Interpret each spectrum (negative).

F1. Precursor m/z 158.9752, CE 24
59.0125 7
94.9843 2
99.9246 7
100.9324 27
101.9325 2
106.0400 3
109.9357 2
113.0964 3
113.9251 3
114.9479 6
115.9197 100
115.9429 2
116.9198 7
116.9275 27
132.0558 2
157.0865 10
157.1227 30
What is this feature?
Likely inorganic or metal-containing ion. RT = 0.6 min

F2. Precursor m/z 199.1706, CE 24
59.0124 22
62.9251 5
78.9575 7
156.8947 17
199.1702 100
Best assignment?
Tentative composition C12H23O2-. A better scan would help confirm this. RT = 0.6 min

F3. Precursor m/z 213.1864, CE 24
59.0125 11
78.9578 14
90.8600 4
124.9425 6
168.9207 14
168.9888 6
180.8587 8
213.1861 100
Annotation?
Tentative composition C13H25O2-. A better scan would help confirm this. RT = 0.6 min

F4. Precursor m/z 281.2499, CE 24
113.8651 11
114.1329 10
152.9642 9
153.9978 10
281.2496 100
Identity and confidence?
Tentative composition C18H33O2-. RT = 0.6 min

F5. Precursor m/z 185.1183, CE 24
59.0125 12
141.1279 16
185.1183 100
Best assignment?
Tentative composition C10H17O3-. A better scan would help confirm this. The spectrum may be mixed. RT = 0.5 min.
Structure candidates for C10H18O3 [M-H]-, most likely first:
3-heptyloxirane-2-carboxylic acid, CCCCCCCC1OC1C(=O)O 0.13
2-Oxodecanoic acid, CCCCCCCCC(=O)C(=O)O 0.10
something else 0.77
Peak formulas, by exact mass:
141.1279 C9H17O- (loss of CO2)
185.1183 C10H17O3- precursor

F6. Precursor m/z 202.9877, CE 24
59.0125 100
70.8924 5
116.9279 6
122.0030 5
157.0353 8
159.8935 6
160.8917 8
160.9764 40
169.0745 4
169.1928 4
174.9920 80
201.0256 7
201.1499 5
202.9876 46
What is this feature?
Precursor loses CO to 174.9920, C2H2O to 160.9764. RT = 0.6 min

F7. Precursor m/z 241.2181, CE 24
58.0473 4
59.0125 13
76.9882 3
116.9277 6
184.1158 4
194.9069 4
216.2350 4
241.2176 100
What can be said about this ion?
Tentative composition C15H29O2-. A better scan would help confirm this. RT = 0.6 min

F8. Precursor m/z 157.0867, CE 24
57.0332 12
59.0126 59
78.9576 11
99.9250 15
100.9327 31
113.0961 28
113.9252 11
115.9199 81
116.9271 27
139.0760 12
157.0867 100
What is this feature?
Precursor loses CO2 to 113.0961. The spectrum may be mixed. RT = 0.4 min

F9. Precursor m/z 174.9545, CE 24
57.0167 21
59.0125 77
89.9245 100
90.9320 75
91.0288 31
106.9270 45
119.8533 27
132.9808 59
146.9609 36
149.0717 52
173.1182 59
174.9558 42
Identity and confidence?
Likely inorganic or metal-containing ion. A better scan would help confirm this. RT = 0.5 min

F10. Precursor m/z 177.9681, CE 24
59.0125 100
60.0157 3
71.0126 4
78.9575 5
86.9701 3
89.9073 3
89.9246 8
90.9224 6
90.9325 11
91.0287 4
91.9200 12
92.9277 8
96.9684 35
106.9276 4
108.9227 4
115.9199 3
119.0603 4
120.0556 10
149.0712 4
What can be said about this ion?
Likely inorganic or metal-containing ion. RT = 0.6 min

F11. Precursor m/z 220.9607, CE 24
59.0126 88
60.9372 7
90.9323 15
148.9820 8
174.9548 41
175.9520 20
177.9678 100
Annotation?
Likely inorganic or metal-containing ion. RT = 0.5 min

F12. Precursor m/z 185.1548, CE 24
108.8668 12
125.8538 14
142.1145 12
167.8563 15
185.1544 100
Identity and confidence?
Tentative composition C11H21O2-. A better scan would help confirm this. RT = 0.6 min

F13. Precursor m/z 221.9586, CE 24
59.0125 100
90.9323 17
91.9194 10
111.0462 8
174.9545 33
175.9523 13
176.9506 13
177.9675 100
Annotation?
Likely inorganic or metal-containing ion. RT = 0.6 min

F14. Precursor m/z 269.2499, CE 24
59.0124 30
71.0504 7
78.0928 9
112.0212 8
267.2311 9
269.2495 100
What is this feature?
Tentative composition C17H33O2-. The spectrum may be mixed. RT = 0.6 min

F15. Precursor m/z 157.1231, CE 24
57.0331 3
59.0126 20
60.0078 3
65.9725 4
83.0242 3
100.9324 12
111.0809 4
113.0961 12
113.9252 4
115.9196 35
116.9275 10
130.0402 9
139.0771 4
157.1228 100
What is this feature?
Unassigned. The spectrum may be mixed. RT = 0.6 min

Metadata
Source: Homo sapiens
Acquired on: Thermo Q Exactive Orbitrap
Sample: material: cultured cells; genotype: IFITM3 overexpression; strain: THP1; group: THP1 Oe-IFITM3; chromatography: Reversed phase; ACQUITY UPLC HSS T3 (150 x 2.1mm,1.8um)
Study: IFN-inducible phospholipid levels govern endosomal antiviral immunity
